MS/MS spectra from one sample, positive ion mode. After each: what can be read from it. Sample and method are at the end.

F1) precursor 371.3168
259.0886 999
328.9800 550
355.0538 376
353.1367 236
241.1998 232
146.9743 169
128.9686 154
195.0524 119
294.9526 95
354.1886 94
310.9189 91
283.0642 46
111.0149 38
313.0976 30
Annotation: Ion formula C22H43O4+; adduct and structure open. This scan alone may not settle the call. Much of the strong signal is not assigned to this ion. It comes off at 30.3 min.

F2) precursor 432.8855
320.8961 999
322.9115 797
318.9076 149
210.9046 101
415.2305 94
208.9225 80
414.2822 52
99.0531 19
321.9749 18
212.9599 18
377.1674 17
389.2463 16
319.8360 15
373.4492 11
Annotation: Reads as inorganic or metal-containing ion. This scan alone may not settle the call. (p = 0.77). It comes off at 29.5 min.

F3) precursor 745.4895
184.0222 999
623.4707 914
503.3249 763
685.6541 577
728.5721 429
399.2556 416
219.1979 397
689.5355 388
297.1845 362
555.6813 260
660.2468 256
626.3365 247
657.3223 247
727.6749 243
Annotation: [M+NH4]+ of C44H61N3O6; a weak lead is CC(C)(C)c1cc(O)ccc1Cn1c(=O)n(Cc2cc(C(C)(C)C)c(O)c(C(C)(C)C)c2)c(=O)n(Cc2cc(C(C)(C)C)c(O)c(C(C)(C)C)c2)c1=O or something close to it. This ion alone may not settle the call. (p = 0.51). It comes off at 29.2 min.
Peak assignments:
  399.2556 C26H31N4+
  297.1845 C20H25O2+
  219.1979 C15H25N+•
  184.0222 C5H4N4O4+•

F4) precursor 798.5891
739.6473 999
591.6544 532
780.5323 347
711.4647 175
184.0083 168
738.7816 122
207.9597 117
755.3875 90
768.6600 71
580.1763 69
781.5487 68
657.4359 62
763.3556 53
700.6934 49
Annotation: Ion formula probably C48H80NO8+. This ion alone may not settle the call. It comes off at 29.9 min.

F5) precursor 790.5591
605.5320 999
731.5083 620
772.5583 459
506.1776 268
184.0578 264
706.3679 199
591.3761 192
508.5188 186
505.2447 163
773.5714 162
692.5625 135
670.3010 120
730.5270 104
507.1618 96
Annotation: Ion formula probably C42H81NO10P+. (p = 0.53). It comes off at 30.4 min.
Peak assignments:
  731.5083 C39H74NO9P+•
  692.5625 C38H79NO7P+
  605.5320 C35H73O7+
  505.2447 C23H40NO9P+•

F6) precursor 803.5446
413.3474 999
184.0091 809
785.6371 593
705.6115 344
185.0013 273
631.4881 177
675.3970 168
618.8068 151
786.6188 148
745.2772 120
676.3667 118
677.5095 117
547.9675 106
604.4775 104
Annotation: Ion formula probably C48H76NaO8+. This scan alone may not settle the call. It comes off at 29.8 min.

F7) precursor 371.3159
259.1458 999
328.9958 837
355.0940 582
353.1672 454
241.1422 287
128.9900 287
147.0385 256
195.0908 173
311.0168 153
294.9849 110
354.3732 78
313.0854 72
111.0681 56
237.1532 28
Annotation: Ion formula probably C22H43O4+. This scan alone may not settle the call. Much of the strong signal is not assigned to this ion. It comes off at 29.0 min.

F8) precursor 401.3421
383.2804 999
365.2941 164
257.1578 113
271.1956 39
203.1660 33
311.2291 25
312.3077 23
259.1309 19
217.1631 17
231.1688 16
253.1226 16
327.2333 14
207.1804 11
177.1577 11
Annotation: Ion formula C27H45O2+; adduct and structure open. This scan alone may not settle the call. Much of the strong signal is not assigned to this ion. It comes off at 28.7 min.

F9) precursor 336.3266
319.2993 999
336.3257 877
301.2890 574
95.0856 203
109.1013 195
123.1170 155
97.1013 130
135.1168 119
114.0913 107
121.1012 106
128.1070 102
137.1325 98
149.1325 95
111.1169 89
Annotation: Tentatively the lipid FA 22:2 amide (C22H41NO, [M+H]+). (p = 0.63). It comes off at 29.4 min.
Peak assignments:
  336.3257 C22H42NO+ (precursor)
  319.2993 C22H39O+
  301.2890 C22H37+
  149.1325 C11H17+
  137.1325 C10H17+
  135.1168 C10H15+
  128.1070 C7H14NO+
  123.1170 C9H15+
  121.1012 C9H13+
  114.0913 C6H12NO+
  111.1169 C8H15+
  109.1013 C8H13+
  97.1013 C7H13+
  95.0856 C7H11+

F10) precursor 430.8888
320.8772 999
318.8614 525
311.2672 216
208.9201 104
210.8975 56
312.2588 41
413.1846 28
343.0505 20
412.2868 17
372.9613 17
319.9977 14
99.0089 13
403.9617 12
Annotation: Reads as inorganic or metal-containing ion. This scan alone may not settle the call. (p = 0.78). It comes off at 28.8 min.

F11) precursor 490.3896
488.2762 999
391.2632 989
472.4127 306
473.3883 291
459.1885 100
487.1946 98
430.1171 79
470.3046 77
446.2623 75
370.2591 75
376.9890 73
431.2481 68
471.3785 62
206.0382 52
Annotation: Ion formula probably C30H52NO4+. It comes off at 29.9 min.

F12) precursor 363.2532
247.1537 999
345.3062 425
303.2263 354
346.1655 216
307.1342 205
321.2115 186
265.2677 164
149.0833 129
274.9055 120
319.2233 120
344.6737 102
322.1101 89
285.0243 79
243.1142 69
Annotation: Ion formula probably C22H35O4+. Much of the strong signal is not assigned to this ion. It comes off at 28.6 min.

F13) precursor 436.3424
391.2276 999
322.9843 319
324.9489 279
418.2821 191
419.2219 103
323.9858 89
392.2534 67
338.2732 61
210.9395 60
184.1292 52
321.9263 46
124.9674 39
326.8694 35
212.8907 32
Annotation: Ion formula probably C26H46NO4+. It comes off at 29.9 min.

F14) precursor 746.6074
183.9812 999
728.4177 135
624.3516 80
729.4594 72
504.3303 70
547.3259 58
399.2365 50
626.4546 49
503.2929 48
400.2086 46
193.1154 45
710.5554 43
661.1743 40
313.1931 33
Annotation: Ion formula probably C42H85NO7P+. This scan alone may not settle the call. It comes off at 28.8 min.

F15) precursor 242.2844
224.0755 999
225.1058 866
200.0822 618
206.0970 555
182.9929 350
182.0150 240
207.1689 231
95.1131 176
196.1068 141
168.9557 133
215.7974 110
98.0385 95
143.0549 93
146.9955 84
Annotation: Ion formula C16H36N+; adduct and structure open. Much of the strong signal is not assigned to this ion. It comes off at 29.4 min.

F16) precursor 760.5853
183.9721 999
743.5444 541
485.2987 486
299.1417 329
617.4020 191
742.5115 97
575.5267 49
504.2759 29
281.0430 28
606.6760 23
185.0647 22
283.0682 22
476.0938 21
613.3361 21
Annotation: Ion formula probably C42H83NO8P+. It comes off at 30.1 min.

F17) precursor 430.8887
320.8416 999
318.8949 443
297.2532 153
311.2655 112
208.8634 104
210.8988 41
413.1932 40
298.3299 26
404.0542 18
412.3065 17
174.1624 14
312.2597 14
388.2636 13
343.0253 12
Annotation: Reads as inorganic or metal-containing ion. This scan alone may not settle the call. (p = 0.78). It comes off at 30.2 min.

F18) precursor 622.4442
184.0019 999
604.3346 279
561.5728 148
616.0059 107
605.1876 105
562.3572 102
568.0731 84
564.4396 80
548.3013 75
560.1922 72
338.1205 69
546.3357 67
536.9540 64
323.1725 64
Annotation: Ion formula probably C32H65NO8P+. This scan alone may not settle the call. It comes off at 29.3 min.

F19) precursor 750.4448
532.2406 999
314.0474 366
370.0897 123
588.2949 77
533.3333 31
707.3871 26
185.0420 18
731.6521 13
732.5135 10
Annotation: Likely formula C44H61N3O6 ([M+Na]+, ion C44H61N3NaO6+). This scan alone may not settle the call. (p = 0.80). It comes off at 29.2 min.
Peak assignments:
  532.2406 C28H35N3NaO6+
Possible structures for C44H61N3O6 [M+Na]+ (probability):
  CC(C)(C)c1cc(Cn2c(=O)n(Cc3cc(C(C)(C)C)c(O)c(C(C)(C)C)c3)c(=O)n(Cc3cc(C(C)(C)C)c(O)c(C(C)(C)C)c3)c2=O)ccc1O 0.17
  other 0.83

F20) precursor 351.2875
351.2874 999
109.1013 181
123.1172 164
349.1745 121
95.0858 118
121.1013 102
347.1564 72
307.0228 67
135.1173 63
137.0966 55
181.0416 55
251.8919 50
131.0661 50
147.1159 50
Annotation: Ion formula probably C20H40NaO3+. This scan alone may not settle the call. (p = 0.62). It comes off at 29.8 min.
Peak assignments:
  351.2874 C20H40NaO3+ (precursor)
  147.1159 C11H15+
  137.0966 C9H13O+
  135.1173 C10H15+
  123.1172 C9H15+
  121.1013 C9H13+
  109.1013 C8H13+
  95.0858 C7H11+
Possible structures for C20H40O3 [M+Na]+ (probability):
  Glycol stearate, CCCCCCCCCCCCCCCCCC(=O)OCCO 0.22
  other 0.78

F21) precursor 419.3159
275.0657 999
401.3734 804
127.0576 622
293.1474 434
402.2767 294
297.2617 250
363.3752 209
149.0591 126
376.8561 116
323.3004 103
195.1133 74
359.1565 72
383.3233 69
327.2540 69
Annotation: Ion formula probably C26H43O4+. Much of the strong signal is not assigned to this ion. It comes off at 29.6 min.

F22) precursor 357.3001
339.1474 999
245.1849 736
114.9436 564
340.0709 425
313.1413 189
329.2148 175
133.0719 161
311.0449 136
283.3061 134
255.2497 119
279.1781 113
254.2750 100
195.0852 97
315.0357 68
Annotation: Ion formula probably C21H41O4+. This scan alone may not settle the call. Much of the strong signal is not assigned to this ion. It comes off at 30.4 min.

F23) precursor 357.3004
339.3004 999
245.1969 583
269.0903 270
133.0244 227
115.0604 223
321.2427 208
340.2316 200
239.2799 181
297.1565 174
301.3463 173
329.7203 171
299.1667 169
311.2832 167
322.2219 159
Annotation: Ion formula probably C21H41O4+. This scan alone may not settle the call. It comes off at 29.3 min.

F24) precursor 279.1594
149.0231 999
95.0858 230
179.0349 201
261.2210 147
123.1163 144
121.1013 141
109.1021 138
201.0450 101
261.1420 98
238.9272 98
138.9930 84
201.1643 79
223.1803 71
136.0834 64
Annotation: Likely formula C16H22O4 ([M+H]+, ion C16H23O4+). Likely class: Benzene and substituted derivatives. (p = 0.89). It comes off at 29.5 min.
Peak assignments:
  201.1643 C15H21+
  179.0349 C9H7O4+
  149.0231 C8H5O3+
  123.1163 C9H15+
  121.1013 C9H13+
  109.1021 C8H13+
  95.0858 C7H11+
Possible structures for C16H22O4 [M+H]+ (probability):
  Dibutyl phthalate, CCCCOC(=O)c1ccccc1C(=O)OCCCC 0.30
  Diisobutyl phthalate, CC(C)COC(=O)c1ccccc1C(=O)OCC(C)C 0.07
  MEHP, CCCCC(CC)COC(=O)c1ccccc1C(=O)O 0.05
  other 0.58

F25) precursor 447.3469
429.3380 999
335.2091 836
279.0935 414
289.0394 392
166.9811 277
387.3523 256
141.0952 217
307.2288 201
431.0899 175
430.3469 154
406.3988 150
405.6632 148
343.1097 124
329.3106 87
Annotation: Ion formula probably C28H47O4+. It comes off at 29.5 min.

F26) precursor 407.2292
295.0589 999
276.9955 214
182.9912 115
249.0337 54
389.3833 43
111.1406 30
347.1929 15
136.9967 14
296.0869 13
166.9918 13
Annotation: Ion formula probably C20H39O4S2+. This scan alone may not settle the call. Much of the strong signal is not assigned to this ion. It comes off at 28.7 min.

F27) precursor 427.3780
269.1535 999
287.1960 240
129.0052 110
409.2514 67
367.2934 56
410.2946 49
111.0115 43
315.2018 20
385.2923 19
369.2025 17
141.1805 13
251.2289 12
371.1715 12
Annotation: Ion formula C26H51O4+; adduct and structure open. This scan alone may not settle the call. Much of the strong signal is not assigned to this ion. It comes off at 28.6 min.

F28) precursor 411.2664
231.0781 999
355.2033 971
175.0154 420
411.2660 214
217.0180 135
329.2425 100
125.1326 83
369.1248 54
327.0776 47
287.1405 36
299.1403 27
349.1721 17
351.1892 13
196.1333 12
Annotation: Ion formula probably C23H40O4P+. (p = 0.66). It comes off at 30.2 min.
Peak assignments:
  411.2660 C23H40O4P+ (precursor)
  355.2033 C19H32O4P+
  231.0781 C10H16O4P+
  175.0154 C6H8O4P+
  125.1326 C9H17+
Possible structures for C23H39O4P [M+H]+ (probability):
  CCCCOP(=O)(OCCCC)Oc1ccc(C2CCC(CCC)CC2)cc1 (in silico) 0.16
  other 0.84

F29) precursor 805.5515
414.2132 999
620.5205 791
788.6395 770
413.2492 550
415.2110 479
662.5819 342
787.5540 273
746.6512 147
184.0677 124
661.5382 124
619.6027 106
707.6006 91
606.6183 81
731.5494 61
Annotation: Ion formula probably C45H78N2O8P+. This scan alone may not settle the call. It comes off at 30.0 min.

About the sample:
Source: Homo sapiens
MS platform: LTQ Orbitrap Velos
Study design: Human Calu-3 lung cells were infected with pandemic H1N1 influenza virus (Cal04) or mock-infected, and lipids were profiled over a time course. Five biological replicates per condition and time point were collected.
Run details: time: 12 h; treatment: pandemic H1N1 influenza virus (Cal04); method: lipidomics LC-MS/MS, positive mode, C18 column, LTQ Orbitrap Velos; extract: MPLEx chloroform/methanol, organic phase (lipids); strain: Calu-3; material: cultured lung cells, lipid extract
Study: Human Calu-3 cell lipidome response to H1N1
